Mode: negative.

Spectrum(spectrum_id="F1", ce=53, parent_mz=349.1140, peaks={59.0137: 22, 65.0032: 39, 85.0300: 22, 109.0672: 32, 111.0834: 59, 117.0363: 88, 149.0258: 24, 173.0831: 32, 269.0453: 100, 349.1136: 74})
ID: Mass differences fit C6H8O6 to 173.0831. Retention 397 s.

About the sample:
Organism or sample type: Rattus norvegicus
Mass spectrometer: Thermo Q Exactive Orbitrap
Study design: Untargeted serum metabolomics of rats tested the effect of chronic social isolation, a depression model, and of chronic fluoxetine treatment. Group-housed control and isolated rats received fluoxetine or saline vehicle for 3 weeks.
Material: serum
Treatment: vehicle (saline)
Health: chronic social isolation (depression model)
Time: 3 weeks treatment
Sample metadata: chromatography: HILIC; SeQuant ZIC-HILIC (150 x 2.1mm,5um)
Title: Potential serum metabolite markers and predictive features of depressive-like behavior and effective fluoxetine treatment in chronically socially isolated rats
